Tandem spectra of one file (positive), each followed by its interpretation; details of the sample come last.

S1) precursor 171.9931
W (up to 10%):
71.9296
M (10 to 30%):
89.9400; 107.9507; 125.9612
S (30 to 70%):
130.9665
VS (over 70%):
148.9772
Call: Likely inorganic or metal-containing ion. Confidence 0.80. tR 232 s.

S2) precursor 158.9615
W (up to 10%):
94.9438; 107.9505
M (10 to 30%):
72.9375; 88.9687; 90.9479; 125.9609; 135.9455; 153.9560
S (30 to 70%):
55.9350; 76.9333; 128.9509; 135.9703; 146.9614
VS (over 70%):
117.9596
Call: Likely inorganic or metal-containing ion. Confidence 0.80. tR 252 s.

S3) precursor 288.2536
W (up to 10%):
56.0498 [C3H6N+]; 57.0703 [C4H9+]; 74.0602 [C3H8NO+]; 99.9117; 102.9812; 119.9389; 120.0656 [C4H10NO3+]; 178.8991; 270.2424 [C16H32NO2+]
M (10 to 30%):
88.0759 [C4H10NO+]; 220.9336
S (30 to 70%):
90.9766; 242.2477 [C15H32NO+]
VS (over 70%):
288.2534 [precursor]
Call: The ion is C16H34NO3+. Likely class: Carboxylic acids and derivatives. Confidence 1.00. tR 256 s.

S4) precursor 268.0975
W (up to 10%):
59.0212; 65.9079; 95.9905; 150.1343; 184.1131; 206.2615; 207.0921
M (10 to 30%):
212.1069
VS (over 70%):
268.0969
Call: Best ion formula, uncertain: C16H14NO3+. tR 275 s.

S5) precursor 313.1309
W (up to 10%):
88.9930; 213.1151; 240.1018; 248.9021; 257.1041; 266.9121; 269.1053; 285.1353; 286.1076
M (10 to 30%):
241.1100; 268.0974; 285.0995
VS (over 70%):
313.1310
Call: Mass differences fit CO to 285.1353, C2H4 to 285.0995. Tentative formulas, best first: C16H17N4O3+, score 0.13. tR 279 s.

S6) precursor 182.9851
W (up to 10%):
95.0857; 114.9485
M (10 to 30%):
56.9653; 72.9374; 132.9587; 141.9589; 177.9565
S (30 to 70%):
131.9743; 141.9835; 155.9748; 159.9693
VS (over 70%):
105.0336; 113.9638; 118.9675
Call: Likely inorganic or metal-containing ion. Confidence 0.80. tR 280 s.

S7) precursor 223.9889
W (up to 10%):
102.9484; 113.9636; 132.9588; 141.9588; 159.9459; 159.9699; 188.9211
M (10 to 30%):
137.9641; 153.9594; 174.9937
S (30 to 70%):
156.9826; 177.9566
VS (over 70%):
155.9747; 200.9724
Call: Likely inorganic or metal-containing ion. Confidence 0.80. tR 299 s.

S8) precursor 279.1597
W (up to 10%):
56.9096; 61.9426; 71.0859 [C5H11+]; 81.0702 [C6H9+]; 84.9600; 95.0861 [C7H11+]; 109.0652 [C7H9O+]; 138.9295; 216.9278; 221.1910; 236.8795
M (10 to 30%):
57.0703 [C4H9+]; 95.0496 [C6H7O+]
VS (over 70%):
149.0234 [C8H5O3+]
Call: [M+H]+ of C16H22O4; a weak lead is Diisobutyl phthalate, CC(C)COC(=O)c1ccccc1C(=O)OCC(C)C or something close to it. Likely class: Benzene and substituted derivatives. Confidence 0.54. tR 339 s.
Possible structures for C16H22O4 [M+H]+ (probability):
34% Diisobutyl phthalate, CC(C)COC(=O)c1ccccc1C(=O)OCC(C)C
12% Dibutyl phthalate, CCCCOC(=O)c1ccccc1C(=O)OCCCC
6% MEHP, CCCCC(CC)COC(=O)c1ccccc1C(=O)O
6% Octyl hydrogen phthalate, CCCCCCCCOC(=O)c1ccccc1C(=O)O
5% 2-Methyl butyl propyl phthalate, CCCOC(=O)c1ccccc1C(=O)OCC(C)CC
37% none of these

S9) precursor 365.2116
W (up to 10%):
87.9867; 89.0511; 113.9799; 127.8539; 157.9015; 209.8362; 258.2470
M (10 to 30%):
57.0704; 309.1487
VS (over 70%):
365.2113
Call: Likely formula C24H28O3 ([M+H]+, ion C24H29O3+). tR 377 s.

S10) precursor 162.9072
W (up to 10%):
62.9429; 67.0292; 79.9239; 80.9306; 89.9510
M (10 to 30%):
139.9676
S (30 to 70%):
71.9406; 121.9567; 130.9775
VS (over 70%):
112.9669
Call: Likely inorganic or metal-containing ion. Confidence 0.80. tR 404 s.

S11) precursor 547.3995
W (up to 10%):
89.1026; 116.0030
M (10 to 30%):
57.0705 [C4H9+]; 113.1323 [C8H17+]
S (30 to 70%):
71.0860 [C5H11+]
VS (over 70%):
193.0136 [C9H5O5+]; 305.1385 [C17H21O5+]
Call: Likely formula C33H54O6 ([M+H]+, ion C33H55O6+). Likely class: Benzene and substituted derivatives. Confidence 1.00. tR 460 s.
Possible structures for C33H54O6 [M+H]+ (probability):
30% Tris(2-ethylhexyl)trimellitate, CCCCC(CC)COC(=O)c1ccc(C(=O)OCC(CC)CCCC)c(C(=O)OCC(CC)CCCC)c1
12% tris(6-methylheptyl) benzene-1,2,4-tricarboxylate, CC(C)CCCCCOC(=O)c1ccc(C(=O)OCCCCCC(C)C)c(C(=O)OCCCCCC(C)C)c1
11% trioctyl benzene-1,2,4-tricarboxylate, CCCCCCCCOC(=O)c1ccc(C(=O)OCCCCCCCC)c(C(=O)OCCCCCCCC)c1
4% tris(2-ethylhexyl) benzene-1,2,3-tricarboxylate, CCCCC(CC)COC(=O)c1cccc(C(=O)OCC(CC)CCCC)c1C(=O)OCC(CC)CCCC
4% tris(6-methylheptyl) benzene-1,2,3-tricarboxylate, CC(C)CCCCCOC(=O)c1cccc(C(=O)OCCCCCC(C)C)c1C(=O)OCCCCCC(C)C
39% none of these

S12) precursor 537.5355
W (up to 10%):
90.9412; 120.9430; 272.7327; 412.9131; 494.3910; 516.9372; 521.3365
M (10 to 30%):
299.3054 [C18H39N2O+]
S (30 to 70%):
281.2946 [C18H37N2+]
VS (over 70%):
282.2796 [C18H36NO+]
Call: Likely N-[2-(hexadecanoylamino)ethyl]hexadecanamide, CCCCCCCCCCCCCCCC(=O)NCCNC(=O)CCCCCCCCCCCCCCC or a close isomer (C34H68N2O2, [M+H]+). Likely class: Fatty Acyls. Confidence 0.71. tR 548 s.
Possible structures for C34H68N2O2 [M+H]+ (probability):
71% N-[2-(hexadecanoylamino)ethyl]hexadecanamide, CCCCCCCCCCCCCCCC(=O)NCCNC(=O)CCCCCCCCCCCCCCC
4% 2-hexyl-N-[2-(2-hexyldecanoylamino)ethyl]decanamide, CCCCCCCCC(CCCCCC)C(=O)NCCNC(=O)C(CCCCCC)CCCCCCCC
25% none of these

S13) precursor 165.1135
W (up to 10%):
59.0609 [C2H7N2+]; 72.9374; 114.9658; 131.9743; 132.9766
M (10 to 30%):
83.0605 [C4H7N2+]; 113.9637; 116.9719; 133.9746
S (30 to 70%):
124.0869 [C6H10N3+]; 165.1136 [precursor]
VS (over 70%):
107.0604 [C6H7N2+]; 115.9641; 148.0869 [C8H10N3+]
Call: Best ion formula, uncertain: C8H13N4+. Confidence 0.88. tR 613 s.

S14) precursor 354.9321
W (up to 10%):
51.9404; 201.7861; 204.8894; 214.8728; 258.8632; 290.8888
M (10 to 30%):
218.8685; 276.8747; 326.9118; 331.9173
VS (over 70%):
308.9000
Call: Likely inorganic or metal-containing ion. Confidence 0.80. tR 615 s.

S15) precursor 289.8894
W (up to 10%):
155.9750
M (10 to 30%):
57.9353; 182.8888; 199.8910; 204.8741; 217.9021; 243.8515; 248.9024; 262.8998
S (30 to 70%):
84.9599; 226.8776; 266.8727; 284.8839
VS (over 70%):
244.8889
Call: Likely inorganic or metal-containing ion. Confidence 0.80. tR 616 s.

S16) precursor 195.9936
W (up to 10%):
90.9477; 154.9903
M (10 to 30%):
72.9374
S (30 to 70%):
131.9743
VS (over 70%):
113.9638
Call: Likely inorganic or metal-containing ion. Confidence 0.80. tR 616 s.

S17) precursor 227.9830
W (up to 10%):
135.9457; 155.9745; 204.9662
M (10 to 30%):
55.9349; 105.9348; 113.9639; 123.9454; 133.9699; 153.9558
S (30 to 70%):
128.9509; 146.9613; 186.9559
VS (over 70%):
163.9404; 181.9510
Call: Likely inorganic or metal-containing ion. Confidence 0.80. tR 622 s.

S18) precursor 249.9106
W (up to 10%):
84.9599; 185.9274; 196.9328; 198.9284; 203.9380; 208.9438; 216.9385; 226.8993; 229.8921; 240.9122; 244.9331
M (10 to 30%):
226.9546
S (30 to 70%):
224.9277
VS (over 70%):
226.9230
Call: Likely inorganic or metal-containing ion. Confidence 0.80. tR 624 s.

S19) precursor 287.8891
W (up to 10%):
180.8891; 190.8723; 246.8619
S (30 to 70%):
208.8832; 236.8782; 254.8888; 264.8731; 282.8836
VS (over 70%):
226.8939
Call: Likely inorganic or metal-containing ion. Confidence 0.80. tR 632 s.

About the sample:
MS platform: Q Exactive
Run details: run type: pooled QC
Project: Pilot Data - Human Rheumatoid arthritis
Accession: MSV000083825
